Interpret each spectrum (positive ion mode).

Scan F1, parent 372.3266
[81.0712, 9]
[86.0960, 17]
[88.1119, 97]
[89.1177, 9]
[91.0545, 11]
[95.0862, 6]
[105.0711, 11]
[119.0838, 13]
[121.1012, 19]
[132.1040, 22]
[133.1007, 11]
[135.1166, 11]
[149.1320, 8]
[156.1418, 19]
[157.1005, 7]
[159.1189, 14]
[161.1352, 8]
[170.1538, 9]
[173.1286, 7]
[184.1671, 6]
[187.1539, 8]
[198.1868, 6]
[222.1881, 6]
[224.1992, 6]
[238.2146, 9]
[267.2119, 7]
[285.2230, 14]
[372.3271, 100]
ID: Likely amylamine-C20:5, CCC=CCC=CCC=CCC=CCC=CCCCC(=O)NCCCCC or a close isomer (C25H41NO, [M+H]+). Estimated probability 0.75. Retention time: 10.2 min.
Chance of each structure for C25H41NO [M+H]+: amylamine-C20:5, CCC=CCC=CCC=CCC=CCC=CCCCC(=O)NCCCCC: 43%; none of these: 57%
Assigned peaks: 81.0712 C6H9+; 86.0960 C5H12N+; 88.1119 C5H14N+; 91.0545 C7H7+; 95.0862 C7H11+; 105.0711 C8H9+; 121.1012 C9H13+; 133.1007 C10H13+; 135.1166 C10H15+; 149.1320 C11H17+; 157.1005 C12H13+; 170.1538 C10H20NO+; 198.1868 C12H24NO+; 285.2230 C20H29O+; 372.3271 precursor

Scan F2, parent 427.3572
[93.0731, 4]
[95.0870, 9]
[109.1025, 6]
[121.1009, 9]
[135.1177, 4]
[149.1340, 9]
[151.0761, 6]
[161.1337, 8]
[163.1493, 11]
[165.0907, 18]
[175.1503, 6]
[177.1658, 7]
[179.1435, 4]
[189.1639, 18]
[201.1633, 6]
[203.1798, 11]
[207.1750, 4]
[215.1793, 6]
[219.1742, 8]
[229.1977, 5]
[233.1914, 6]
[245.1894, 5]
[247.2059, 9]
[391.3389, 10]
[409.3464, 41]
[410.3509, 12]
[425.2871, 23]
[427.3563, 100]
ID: C29H47O2+; most likely C29H46O2 as [M+H]+. No structure assigned. Estimated probability 0.76. Retention time: 10.2 min.
Assigned peaks: 109.1025 C8H13+; 121.1009 C9H13+; 135.1177 C10H15+; 151.0761 C9H11O2+; 161.1337 C12H17+; 163.1493 C12H19+; 165.0907 C10H13O2+; 179.1435 C12H19O+; 189.1639 C14H21+; 201.1633 C15H21+; 203.1798 C15H23+; 207.1750 C14H23O+; 215.1793 C16H23+; 219.1742 C15H23O+; 233.1914 C16H25O+; 245.1894 C17H25O+; 247.2059 C17H27O+; 391.3389 C29H43+; 409.3464 C29H45O+; 427.3563 precursor

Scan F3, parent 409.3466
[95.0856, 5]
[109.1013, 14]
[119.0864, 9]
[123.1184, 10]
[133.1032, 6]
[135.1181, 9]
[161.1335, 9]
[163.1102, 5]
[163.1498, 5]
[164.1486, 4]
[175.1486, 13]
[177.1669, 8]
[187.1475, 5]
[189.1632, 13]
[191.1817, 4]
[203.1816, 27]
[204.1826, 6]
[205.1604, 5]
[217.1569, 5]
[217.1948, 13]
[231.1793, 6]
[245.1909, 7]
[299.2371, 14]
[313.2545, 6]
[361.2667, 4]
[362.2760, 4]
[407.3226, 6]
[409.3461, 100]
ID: Ion formula probably C29H45O+. Retention time: 10.2 min.

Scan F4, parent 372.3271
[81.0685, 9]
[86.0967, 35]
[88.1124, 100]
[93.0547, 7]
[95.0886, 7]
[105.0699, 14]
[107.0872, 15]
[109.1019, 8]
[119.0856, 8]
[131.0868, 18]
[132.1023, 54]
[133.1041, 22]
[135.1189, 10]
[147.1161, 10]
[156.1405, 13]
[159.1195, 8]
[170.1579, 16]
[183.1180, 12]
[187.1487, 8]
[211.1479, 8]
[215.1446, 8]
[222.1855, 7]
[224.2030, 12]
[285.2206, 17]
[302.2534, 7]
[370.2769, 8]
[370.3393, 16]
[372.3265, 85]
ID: Likely amylamine-C20:5, CCC=CCC=CCC=CCC=CCC=CCCCC(=O)NCCCCC or a close isomer (C25H41NO, [M+H]+). Estimated probability 0.75. Retention time: 10.2 min.
Chance of each structure for C25H41NO [M+H]+: amylamine-C20:5, CCC=CCC=CCC=CCC=CCC=CCCCC(=O)NCCCCC: 43%; none of these: 57%
Assigned peaks: 86.0967 C5H12N+; 88.1124 C5H14N+; 105.0699 C8H9+; 109.1019 C8H13+; 119.0856 C9H11+; 131.0868 C10H11+; 147.1161 C11H15+; 183.1180 C14H15+; 187.1487 C14H19+; 215.1446 C15H19O+; 222.1855 C14H24NO+; 285.2206 C20H29O+; 372.3265 precursor

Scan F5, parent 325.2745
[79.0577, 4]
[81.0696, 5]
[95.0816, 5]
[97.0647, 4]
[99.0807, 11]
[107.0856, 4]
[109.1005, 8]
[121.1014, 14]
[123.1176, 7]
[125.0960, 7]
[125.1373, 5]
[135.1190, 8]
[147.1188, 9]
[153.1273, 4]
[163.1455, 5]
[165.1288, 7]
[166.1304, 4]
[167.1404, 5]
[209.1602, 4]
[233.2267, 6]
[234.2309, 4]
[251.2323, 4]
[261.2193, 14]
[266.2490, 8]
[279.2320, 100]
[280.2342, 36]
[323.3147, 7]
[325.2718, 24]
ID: Tentatively the lipid FA 18:2;O ethyl ester (C20H36O3, [M+H]+). Estimated probability 0.54. Retention time: 10.2 min.
Assigned peaks: 81.0696 C6H9+; 99.0807 C6H11O+; 107.0856 C8H11+; 109.1005 C8H13+; 121.1014 C9H13+; 123.1176 C9H15+; 125.0960 C8H13O+; 153.1273 C10H17O+; 165.1288 C11H17O+; 233.2267 C17H29+; 279.2320 C18H31O2+; 325.2718 precursor

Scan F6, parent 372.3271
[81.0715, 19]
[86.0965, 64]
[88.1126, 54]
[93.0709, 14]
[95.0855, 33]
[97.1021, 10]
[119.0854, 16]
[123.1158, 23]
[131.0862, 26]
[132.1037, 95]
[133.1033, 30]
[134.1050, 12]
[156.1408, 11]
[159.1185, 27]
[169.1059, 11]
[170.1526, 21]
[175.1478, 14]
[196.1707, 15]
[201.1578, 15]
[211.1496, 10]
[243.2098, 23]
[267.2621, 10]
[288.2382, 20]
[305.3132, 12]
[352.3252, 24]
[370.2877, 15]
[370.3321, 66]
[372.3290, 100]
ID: Composition C25H42NO+; not identified further. This scan alone may not settle the call. Retention time: 10.2 min.

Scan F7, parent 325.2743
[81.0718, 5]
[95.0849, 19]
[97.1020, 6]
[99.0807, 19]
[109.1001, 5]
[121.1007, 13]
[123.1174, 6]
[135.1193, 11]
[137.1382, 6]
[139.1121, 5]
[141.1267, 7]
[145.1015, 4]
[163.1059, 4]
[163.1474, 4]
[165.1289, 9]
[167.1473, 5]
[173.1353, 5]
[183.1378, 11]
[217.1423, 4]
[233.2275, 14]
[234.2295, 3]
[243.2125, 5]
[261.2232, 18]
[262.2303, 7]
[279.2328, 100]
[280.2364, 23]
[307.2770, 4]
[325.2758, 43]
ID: Tentatively the lipid FA 18:2;O ethyl ester (C20H36O3, [M+H]+). Estimated probability 0.53. Retention time: 10.2 min.
Assigned peaks: 95.0849 C7H11+; 97.1020 C7H13+; 99.0807 C6H11O+; 109.1001 C8H13+; 121.1007 C9H13+; 123.1174 C9H15+; 139.1121 C9H15O+; 141.1267 C9H17O+; 163.1474 C12H19+; 183.1378 C11H19O2+; 233.2275 C17H29+; 243.2125 C18H27+; 261.2232 C18H29O+; 279.2328 C18H31O2+; 325.2758 precursor

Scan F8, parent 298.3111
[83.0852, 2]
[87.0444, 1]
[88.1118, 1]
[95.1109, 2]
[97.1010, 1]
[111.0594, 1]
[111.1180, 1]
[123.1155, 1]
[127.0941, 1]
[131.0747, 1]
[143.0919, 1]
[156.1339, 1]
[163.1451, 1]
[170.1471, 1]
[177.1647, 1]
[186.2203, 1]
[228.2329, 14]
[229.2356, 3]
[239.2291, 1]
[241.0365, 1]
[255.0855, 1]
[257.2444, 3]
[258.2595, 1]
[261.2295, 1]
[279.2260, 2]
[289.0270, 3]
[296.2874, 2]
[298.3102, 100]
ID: C19H40NO+; most likely C19H39NO as [M+H]+. No structure assigned. Estimated probability 0.83. Retention time: 10.3 min.
Assigned peaks: 83.0852 C6H11+; 88.1118 C5H14N+; 97.1010 C7H13+; 111.1180 C8H15+; 228.2329 C14H30NO+; 298.3102 precursor

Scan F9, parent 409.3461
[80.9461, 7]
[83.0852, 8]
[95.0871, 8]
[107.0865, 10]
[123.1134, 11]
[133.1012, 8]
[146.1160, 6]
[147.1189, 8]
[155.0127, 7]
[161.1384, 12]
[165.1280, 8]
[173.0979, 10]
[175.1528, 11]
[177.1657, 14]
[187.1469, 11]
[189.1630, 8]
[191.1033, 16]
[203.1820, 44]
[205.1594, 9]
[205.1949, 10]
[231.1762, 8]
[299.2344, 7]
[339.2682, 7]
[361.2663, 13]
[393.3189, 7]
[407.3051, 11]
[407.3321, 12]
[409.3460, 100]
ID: Composition C29H45O+; not identified further. This scan alone may not settle the call. Some main peaks are unassigned, so the spectrum may be mixed. Retention time: 10.3 min.

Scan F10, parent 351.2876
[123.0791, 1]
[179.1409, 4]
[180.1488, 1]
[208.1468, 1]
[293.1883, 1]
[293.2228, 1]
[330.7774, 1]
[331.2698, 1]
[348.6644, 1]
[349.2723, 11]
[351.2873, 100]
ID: Composition C20H40NaO3+; not identified further. This ion alone may not settle the call. Retention time: 10.3 min.

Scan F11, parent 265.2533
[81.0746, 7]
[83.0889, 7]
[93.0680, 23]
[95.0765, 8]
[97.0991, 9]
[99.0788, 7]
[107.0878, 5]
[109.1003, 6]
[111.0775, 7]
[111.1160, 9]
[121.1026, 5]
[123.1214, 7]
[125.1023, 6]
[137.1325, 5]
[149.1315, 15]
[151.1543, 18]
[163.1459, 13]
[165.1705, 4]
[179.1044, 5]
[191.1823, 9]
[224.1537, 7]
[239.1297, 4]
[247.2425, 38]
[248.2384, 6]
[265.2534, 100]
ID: Composition C18H33O+; not identified further. Retention time: 10.4 min.

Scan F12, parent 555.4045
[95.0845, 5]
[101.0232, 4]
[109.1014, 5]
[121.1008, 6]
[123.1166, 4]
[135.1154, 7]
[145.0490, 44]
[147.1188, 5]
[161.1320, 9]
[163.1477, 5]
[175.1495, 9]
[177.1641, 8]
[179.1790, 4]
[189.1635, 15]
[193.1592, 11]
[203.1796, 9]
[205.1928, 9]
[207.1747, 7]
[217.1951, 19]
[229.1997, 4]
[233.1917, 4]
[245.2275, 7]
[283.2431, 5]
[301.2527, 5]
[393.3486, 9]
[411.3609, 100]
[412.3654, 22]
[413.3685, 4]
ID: Ion formula probably C35H55O5+. Estimated probability 0.55. Retention time: 10.4 min.
Assigned peaks: 95.0845 C7H11+; 101.0232 C4H5O3+; 109.1014 C8H13+; 121.1008 C9H13+; 123.1166 C9H15+; 145.0490 C6H9O4+; 161.1320 C12H17+; 163.1477 C12H19+; 175.1495 C13H19+; 177.1641 C13H21+; 179.1790 C13H23+; 189.1635 C14H21+; 193.1592 C13H21O+; 203.1796 C15H23+; 207.1747 C14H23O+; 217.1951 C16H25+; 233.1917 C16H25O+; 245.2275 C18H29+; 283.2431 C21H31+; 301.2527 C21H33O+; 411.3609 C29H47O+

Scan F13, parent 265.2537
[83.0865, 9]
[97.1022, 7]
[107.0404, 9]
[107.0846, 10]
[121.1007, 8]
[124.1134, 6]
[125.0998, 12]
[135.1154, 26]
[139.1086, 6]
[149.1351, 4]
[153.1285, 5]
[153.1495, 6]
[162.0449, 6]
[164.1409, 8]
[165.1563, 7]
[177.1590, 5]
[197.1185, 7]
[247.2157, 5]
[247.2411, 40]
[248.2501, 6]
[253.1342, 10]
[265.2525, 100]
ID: Composition C18H33O+; not identified further. Retention time: 10.4 min.

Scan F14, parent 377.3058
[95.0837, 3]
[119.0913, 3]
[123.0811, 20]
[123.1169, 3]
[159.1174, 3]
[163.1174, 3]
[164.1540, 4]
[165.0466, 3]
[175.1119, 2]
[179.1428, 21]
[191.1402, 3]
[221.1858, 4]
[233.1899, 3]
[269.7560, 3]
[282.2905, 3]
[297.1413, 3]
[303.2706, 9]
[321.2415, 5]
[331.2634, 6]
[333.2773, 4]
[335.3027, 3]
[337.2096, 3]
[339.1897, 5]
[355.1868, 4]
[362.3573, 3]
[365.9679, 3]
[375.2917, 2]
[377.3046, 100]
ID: Ion formula probably C24H41O3+. Estimated probability 0.89. Retention time: 10.4 min.
Assigned peaks: 123.0811 C8H11O+; 123.1169 C9H15+; 159.1174 C12H15+; 175.1119 C12H15O+; 179.1428 C12H19O+; 233.1899 C16H25O+; 303.2706 C21H35O+; 321.2415 C20H33O3+; 331.2634 C22H35O2+; 333.2773 C22H37O2+; 377.3046 precursor

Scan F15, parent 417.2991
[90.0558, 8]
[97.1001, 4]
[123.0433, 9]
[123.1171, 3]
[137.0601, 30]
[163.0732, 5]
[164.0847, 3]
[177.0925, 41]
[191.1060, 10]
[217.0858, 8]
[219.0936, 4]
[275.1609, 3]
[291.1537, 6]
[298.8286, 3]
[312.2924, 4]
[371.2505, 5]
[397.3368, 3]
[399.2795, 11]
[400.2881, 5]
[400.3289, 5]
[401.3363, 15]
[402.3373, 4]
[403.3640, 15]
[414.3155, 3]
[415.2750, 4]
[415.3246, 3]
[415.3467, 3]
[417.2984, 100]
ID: Ion formula probably C26H41O4+. Estimated probability 0.63. Retention time: 10.4 min.
Assigned peaks: 97.1001 C7H13+; 123.0433 C7H7O2+; 123.1171 C9H15+; 137.0601 C8H9O2+; 177.0925 C11H13O2+; 191.1060 C12H15O2+; 217.0858 C13H13O3+; 417.2984 precursor

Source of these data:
Source: Mus musculus
Acquired on: maXis
Preparation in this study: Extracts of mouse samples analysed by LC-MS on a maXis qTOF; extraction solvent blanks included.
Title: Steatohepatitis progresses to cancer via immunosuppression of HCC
Keywords: HCC, NAFLD, NASH
Accession: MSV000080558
